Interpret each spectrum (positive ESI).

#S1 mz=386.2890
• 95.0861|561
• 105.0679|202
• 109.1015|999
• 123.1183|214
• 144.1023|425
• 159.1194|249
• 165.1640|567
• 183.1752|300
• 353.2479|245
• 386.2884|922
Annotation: Tentative composition C21H40NO5+. Confidence 0.66. Retention 2.8 min.
Fragment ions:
- 95.0861 C7H11+
- 109.1015 C8H13+
- 123.1183 C9H15+
- 144.1023 C7H14NO2+
- 165.1640 C12H21+
- 183.1752 C12H23O+
- 386.2884 C21H40NO5+ precursor

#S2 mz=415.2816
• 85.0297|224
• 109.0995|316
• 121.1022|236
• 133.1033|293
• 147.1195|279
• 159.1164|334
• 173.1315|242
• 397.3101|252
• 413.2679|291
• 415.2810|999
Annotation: [M+Na]+ of C24H40O4; a weak lead is Hyodeoxycholic acid, CC(CCC(=O)O)C1CCC2C3CC(O)C4CC(O)CCC4(C)C3CCC12C or something close to it. Confidence 0.60. Retention 2.9 min.
Fragment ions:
- 85.0297 C4H5O2+
- 121.1022 C9H13+
- 159.1164 C12H15+
- 415.2810 C24H40NaO4+ precursor
Candidates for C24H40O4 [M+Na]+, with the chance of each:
- 1beta,3alpha-Dihydroxy-5beta-cholan-24-oic Acid, CC(CCC(=O)O)C1CCC2C3CCC4CC(O)CC(O)C4(C)C3CCC12C, p=6%
- CC(CCC(=O)O)C1CCC2C3CCC4CC(O)CCC4(C)C3C(O)CC12C, p=5%
- Hyodeoxycholic acid, CC(CCC(=O)O)C1CCC2C3CC(O)C4CC(O)CCC4(C)C3CCC12C, p=4%
- CC(CCC=O)C1CCC2C3C(O)C(O)C4CC(O)CCC4(C)C3CCC12C, p=4%
- Deoxycholic acid, CC(CCC(=O)O)C1CCC2C3CCC4CC(O)CCC4(C)C3CC(O)C12C, p=3%
- something else, p=78%

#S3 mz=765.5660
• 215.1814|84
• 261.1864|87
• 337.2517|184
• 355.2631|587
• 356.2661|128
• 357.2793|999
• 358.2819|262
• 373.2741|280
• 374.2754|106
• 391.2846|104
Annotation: Tentative composition C48H77O7+. Confidence 0.76. Retention 2.9 min.
Fragment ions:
- 215.1814 C16H23+
- 261.1864 C17H25O2+
- 337.2517 C24H33O+
- 355.2631 C24H35O2+
- 357.2793 C24H37O2+
- 373.2741 C24H37O3+
- 391.2846 C24H39O4+

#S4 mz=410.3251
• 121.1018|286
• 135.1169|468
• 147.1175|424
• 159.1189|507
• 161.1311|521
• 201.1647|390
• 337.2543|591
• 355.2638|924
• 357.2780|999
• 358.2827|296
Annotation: [M+NH4]+ of C24H40O4; probably Deoxycholic acid, CC(CCC(=O)O)C1CCC2C3CCC4CC(O)CCC4(C)C3CC(O)C12C or a near isomer. Retention 2.9 min.

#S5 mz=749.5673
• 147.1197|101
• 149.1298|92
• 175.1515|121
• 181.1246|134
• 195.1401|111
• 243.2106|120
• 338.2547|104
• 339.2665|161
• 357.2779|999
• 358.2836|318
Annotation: Tentative composition C48H77O6+. This scan alone may not settle the call. Confidence 0.78. Retention 2.9 min.
Fragment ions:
- 243.2106 C18H27+
- 339.2665 C24H35O+
- 357.2779 C24H37O2+

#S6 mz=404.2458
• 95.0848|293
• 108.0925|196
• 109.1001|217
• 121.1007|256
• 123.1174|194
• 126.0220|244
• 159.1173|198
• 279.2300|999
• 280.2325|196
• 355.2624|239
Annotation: Tentative composition C20H38NO5S+. Retention 2.9 min.

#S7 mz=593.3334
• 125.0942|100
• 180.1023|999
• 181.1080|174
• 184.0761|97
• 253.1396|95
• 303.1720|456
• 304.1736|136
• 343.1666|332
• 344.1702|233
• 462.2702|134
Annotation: Likely formula C33H44N4O6 ([M+H]+, ion C33H45N4O6+). Confidence 0.89. Retention 2.9 min.
Fragment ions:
- 180.1023 C10H14NO2+
- 184.0761 C12H10NO+
- 253.1396 C9H21N2O6+
- 303.1720 C17H23N2O3+
- 343.1666 C19H23N2O4+
Candidates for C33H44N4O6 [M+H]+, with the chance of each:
- Urobilinogen, CCC1=C(C)C(Cc2[nH]c(Cc3[nH]c(CC4NC(=O)C(C)=C4CC)c(C)c3CCC(=O)O)c(CCC(=O)O)c2C)NC1=O, p=47%
- CCC1=C(C)C(Cc2[nH]c(Cc3[nH]c(CC4NC(=O)C(CC)=C4C)c(C)c3CCC(=O)O)c(CCC(=O)O)c2C)NC1=O, p=4%
- CCC1=C(C)C(Cc2[nH]c(Cc3[nH]c(C=C4NC(=O)C(C)C4CC)c(C)c3CCC(=O)O)c(CCC(=O)O)c2C)NC1=O, p=3%
- something else, p=46%

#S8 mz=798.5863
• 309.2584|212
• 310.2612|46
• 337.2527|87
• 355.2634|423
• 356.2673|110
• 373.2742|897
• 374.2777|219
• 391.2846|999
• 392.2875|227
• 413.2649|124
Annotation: Tentative composition C48H80NO8+. Another ion of the same compound would help confirm this. Confidence 0.88. Retention 2.9 min.
Fragment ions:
- 309.2584 C23H33+
- 337.2527 C24H33O+
- 355.2634 C24H35O2+
- 373.2742 C24H37O3+
- 391.2846 C24H39O4+

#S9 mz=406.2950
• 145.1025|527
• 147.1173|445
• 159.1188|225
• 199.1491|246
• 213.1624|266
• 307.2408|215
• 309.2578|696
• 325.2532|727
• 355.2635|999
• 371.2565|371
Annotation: Likely formula C24H36O4 ([M+NH4]+, ion C24H40NO4+). Likely class: Steroids and steroid derivatives. Confidence 0.86. Retention 3.0 min.
Fragment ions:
- 145.1025 C11H13+
- 147.1173 C11H15+
- 199.1491 C15H19+
- 307.2408 C23H31+
- 309.2578 C23H33+
- 325.2532 C23H33O+
- 371.2565 C24H35O3+
Candidates, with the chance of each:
- 3,12-Diketocholanic acid, CC(CCC(=O)O)C1CCC2C3CCC4CC(=O)CCC4(C)C3CC(=O)C12C as [M+NH4]+, p=49%
- CC(CCC(N)=O)C1CCC2C3C(O)CC4CC(O)CCC4(C)C3CC(=O)C12C as [M+H]+, p=4%
- 7,12-Dioxo-5beta-cholan-24-oic acid, CC(CCC(=O)O)C1CCC2C3C(=O)CC4CCCCC4(C)C3CC(=O)C12C as [M+NH4]+, p=3%
- something else, p=44%

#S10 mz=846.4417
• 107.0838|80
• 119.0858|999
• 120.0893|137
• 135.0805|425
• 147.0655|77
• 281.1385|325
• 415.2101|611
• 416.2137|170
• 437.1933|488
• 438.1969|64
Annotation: Tentative composition C48H64NO12+. Another ion of the same compound would help confirm this. Confidence 0.70. Retention 3.1 min.
Fragment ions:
- 119.0858 C9H11+
- 135.0805 C9H11O+
- 147.0655 C6H11O4+
- 281.1385 C15H21O5+
- 415.2101 C24H31O6+

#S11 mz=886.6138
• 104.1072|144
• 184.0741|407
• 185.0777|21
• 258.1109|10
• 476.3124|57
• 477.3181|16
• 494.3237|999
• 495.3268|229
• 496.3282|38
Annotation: Tentative composition C48H89NO11P+. This scan alone may not settle the call. Confidence 0.64. Retention 3.2 min.
Fragment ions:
- 104.1072 C5H14NO+
- 184.0741 C5H15NO4P+
- 494.3237 C24H49NO7P+

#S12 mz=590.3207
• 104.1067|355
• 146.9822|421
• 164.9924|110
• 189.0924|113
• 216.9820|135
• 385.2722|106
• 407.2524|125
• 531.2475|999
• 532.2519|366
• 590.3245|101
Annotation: Probably LPC 22:6, C30H50NO7P, as [M+Na]+. Confidence 0.76. Retention 3.4 min.
Fragment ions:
- 104.1067 C5H14NO+
- 146.9822 C2H5NaO4P+
- 164.9924 C2H7NaO5P+
- 189.0924 C12H13O2+
- 531.2475 C27H41NaO7P+
- 590.3245 C30H50NNaO7P+ precursor

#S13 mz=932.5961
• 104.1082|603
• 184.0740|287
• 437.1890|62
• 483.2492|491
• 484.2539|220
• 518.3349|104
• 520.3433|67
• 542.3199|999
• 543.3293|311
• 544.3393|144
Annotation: By mass alone: 104.1082 C5H14NO+. Retention 3.4 min.

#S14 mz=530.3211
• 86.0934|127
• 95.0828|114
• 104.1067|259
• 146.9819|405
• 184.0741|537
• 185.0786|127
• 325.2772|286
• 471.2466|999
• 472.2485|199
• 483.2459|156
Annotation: Probably LPC 17:1, C25H50NO7P, as [M+Na]+. Confidence 0.71. Retention 3.4 min.
Fragment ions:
- 104.1067 C5H14NO+
- 146.9819 C2H5NaO4P+
- 471.2466 C22H41NaO7P+

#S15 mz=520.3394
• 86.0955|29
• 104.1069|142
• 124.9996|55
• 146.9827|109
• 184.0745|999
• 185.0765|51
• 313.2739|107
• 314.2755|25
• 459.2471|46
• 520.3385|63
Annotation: A weak lead: LPC 18:2, C26H50NO7P, [M+H]+. Confidence 0.54. Retention 3.5 min.
Fragment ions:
- 104.1069 C5H14NO+
- 124.9996 C2H6O4P+
- 184.0745 C5H15NO4P+
- 313.2739 C19H37O3+
- 520.3385 C26H51NO7P+ precursor

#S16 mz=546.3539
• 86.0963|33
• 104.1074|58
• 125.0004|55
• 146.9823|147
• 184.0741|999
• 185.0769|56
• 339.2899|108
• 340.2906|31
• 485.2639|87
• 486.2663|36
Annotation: Probably LPC 20:3, C28H52NO7P, as [M+H]+. Confidence 0.71. Retention 3.6 min.
Fragment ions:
- 104.1074 C5H14NO+
- 125.0004 C2H6O4P+
- 184.0741 C5H15NO4P+
- 339.2899 C21H39O3+

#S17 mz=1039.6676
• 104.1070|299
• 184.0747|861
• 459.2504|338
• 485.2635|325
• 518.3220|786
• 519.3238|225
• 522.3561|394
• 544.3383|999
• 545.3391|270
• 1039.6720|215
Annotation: Tentative composition C52H101N2O14P2+. Another ion of the same compound would help confirm this. Confidence 0.66. Retention 3.7 min.
Fragment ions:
- 104.1070 C5H14NO+
- 1039.6720 C52H101N2O14P2+ precursor

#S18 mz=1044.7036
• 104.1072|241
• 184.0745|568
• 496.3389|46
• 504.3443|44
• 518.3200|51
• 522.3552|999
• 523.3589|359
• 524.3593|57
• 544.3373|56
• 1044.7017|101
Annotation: Tentative composition C52H105N2O14P2+. What was isolated is the M+1 isotope of that ion. Retention 3.7 min.

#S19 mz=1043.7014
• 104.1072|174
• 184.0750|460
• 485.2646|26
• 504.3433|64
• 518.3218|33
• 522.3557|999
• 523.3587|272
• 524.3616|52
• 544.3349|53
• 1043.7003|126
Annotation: The ion is C52H105N2O14P2+. Much of the strong signal is not assigned to this ion. Retention 3.8 min.

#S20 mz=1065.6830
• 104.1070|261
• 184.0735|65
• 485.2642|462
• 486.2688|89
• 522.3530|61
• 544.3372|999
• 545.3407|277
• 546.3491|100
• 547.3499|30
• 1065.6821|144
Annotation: The ion is C52H104N2NaO14P2+. Much of the strong signal is not assigned to this ion. Retention 3.8 min.

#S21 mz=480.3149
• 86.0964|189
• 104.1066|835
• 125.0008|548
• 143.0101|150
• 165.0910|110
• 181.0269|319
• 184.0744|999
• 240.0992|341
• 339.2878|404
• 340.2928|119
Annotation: By mass alone: 104.1066 C5H14NO+, 86.0964 C5H12N+. Retention 3.8 min.

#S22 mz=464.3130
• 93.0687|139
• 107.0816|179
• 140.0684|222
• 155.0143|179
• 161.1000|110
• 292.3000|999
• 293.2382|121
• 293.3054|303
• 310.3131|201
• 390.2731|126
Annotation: Tentative composition C23H47NO6P+. Retention 3.9 min.

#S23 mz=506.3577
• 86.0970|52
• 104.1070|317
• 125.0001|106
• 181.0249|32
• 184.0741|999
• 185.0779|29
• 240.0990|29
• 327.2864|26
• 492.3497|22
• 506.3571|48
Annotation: A weak lead: LPC O-18:2, C26H52NO6P, [M+H]+. Confidence 0.50. Retention 3.9 min.
Fragment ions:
- 86.0970 C5H12N+
- 104.1070 C5H14NO+
- 125.0001 C2H6O4P+
- 184.0741 C5H15NO4P+
- 506.3571 C26H53NO6P+ precursor

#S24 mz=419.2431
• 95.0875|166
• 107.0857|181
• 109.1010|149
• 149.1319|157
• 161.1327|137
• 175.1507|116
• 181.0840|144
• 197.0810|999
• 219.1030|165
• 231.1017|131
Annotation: Tentative composition C24H35O6+. Confidence 0.61. Retention 4.1 min.
Fragment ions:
- 107.0857 C8H11+
- 109.1010 C8H13+
- 149.1319 C11H17+
- 161.1327 C12H17+
- 197.0810 C10H13O4+
- 219.1030 C13H15O3+
- 231.1017 C14H15O3+

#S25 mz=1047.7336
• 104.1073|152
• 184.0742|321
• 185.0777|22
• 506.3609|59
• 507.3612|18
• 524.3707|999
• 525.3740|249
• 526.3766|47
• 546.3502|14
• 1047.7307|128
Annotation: The ion is C52H109N2O14P2+. Much of the strong signal is not assigned to this ion. Retention 4.3 min.

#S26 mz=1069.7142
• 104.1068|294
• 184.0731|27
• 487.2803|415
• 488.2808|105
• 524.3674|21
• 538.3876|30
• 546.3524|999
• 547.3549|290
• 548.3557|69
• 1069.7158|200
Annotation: The ion is C52H108N2NaO14P2+. Much of the strong signal is not assigned to this ion. Retention 4.3 min.

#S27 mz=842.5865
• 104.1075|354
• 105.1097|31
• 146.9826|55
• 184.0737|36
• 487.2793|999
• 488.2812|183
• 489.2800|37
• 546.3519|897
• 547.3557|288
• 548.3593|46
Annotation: Tentative composition C46H85NO10P+. This scan alone may not settle the call. Retention 4.3 min.

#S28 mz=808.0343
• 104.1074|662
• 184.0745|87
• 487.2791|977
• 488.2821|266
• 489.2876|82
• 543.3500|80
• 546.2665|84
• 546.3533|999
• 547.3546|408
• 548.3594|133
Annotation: By mass alone: 104.1074 C5H14NO+. Retention 4.3 min.

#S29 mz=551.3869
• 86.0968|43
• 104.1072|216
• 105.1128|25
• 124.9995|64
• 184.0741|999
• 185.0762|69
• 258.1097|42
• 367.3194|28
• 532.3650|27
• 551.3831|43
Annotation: Tentative composition C28H57NO7P+. What was isolated is the M+1 isotope of that ion. Confidence 0.78. Retention 4.4 min.

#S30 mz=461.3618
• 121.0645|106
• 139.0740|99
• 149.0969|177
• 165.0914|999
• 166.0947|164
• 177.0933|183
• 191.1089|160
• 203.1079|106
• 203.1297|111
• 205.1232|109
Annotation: Likely formula C29H48O4 ([M+H]+, ion C29H49O4+). Confidence 0.77. Retention 4.6 min.
Fragment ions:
- 121.0645 C8H9O+
- 149.0969 C10H13O+
- 165.0914 C10H13O2+
- 203.1079 C13H15O2+
- 203.1297 C10H19O4+
- 205.1232 C13H17O2+
Candidates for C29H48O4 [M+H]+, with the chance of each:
- 13'-carboxy-alpha-tocopherol, Cc1c(C)c2c(c(C)c1O)CCC(C)(CCCC(C)CCCC(C)CCCC(C)C(=O)O)O2, p=40%
- something else, p=60%

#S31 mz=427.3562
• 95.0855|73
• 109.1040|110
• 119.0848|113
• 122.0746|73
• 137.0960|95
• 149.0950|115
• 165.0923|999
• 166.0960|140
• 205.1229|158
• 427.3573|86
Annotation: Likely formula C29H46O2 ([M+H]+, ion C29H47O2+). Confidence 0.79. Retention 4.6 min.
Fragment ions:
- 95.0855 C7H11+
- 119.0848 C9H11+
- 137.0960 C9H13O+
- 165.0923 C10H13O2+
- 205.1229 C13H17O2+
- 427.3573 C29H47O2+ precursor
Candidates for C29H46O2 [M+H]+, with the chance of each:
- CC(C)=CCCC(C)=CCCC(C)CCCC1(C)CCc2c(C)c(O)c(C)c(C)c2O1, p=15%
- Cc1c(C)c2c(c(C)c1O)CCC(C)(CCCC(C)CC=CC(C)C=CCC(C)C)O2, p=3%
- something else, p=82%

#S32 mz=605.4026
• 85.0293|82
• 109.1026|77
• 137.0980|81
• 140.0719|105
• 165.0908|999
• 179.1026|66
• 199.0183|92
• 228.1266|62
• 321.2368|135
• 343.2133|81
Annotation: The ion is C35H57O8+. This scan alone may not settle the call. Confidence 0.96. Retention 4.7 min.
Fragment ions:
- 85.0293 C4H5O2+
- 109.1026 C8H13+
- 165.0908 C10H13O2+
- 343.2133 C18H31O6+

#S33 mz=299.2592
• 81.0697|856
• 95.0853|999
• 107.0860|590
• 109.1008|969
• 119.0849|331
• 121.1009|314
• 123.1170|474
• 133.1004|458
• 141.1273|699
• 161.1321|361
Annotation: [M+H]+ of C18H34O3; best candidate, uncertain: 10-Oxooctadecanoic acid, CCCCCCCCC(=O)CCCCCCCCC(=O)O. Confidence 0.62. Retention 4.7 min.
Fragment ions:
- 81.0697 C6H9+
- 95.0853 C7H11+
- 107.0860 C8H11+
- 109.1008 C8H13+
- 119.0849 C9H11+
- 121.1009 C9H13+
- 123.1170 C9H15+
- 133.1004 C10H13+
- 141.1273 C9H17O+
- 161.1321 C12H17+
Candidates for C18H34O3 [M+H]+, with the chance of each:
- 10-Oxooctadecanoic acid, CCCCCCCCC(=O)CCCCCCCCC(=O)O, p=62%
- something else, p=38%

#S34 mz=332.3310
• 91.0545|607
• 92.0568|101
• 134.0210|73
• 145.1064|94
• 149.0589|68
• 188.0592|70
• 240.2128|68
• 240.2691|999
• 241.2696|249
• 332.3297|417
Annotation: [M]+ of C23H42N; probably Benzyl-dimethyl-tetradecylammonium, CCCCCCCCCCCCCC[N+](C)(C)Cc1ccccc1 or a near isomer. This scan alone may not settle the call. Confidence 0.90. Retention 4.9 min.
Fragment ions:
- 91.0545 C7H7+
- 240.2691 C16H34N+
- 332.3297 C23H42N+ precursor
Candidates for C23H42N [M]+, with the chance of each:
- Benzyl-dimethyl-tetradecylammonium, CCCCCCCCCCCCCC[N+](C)(C)Cc1ccccc1, p=90%
- something else, p=10%

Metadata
Source: Mus musculus
Mass spectrometer: impact
This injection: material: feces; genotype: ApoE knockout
Dataset: ApoE-Knockout Mice Hypoxia Antibiotics
Repository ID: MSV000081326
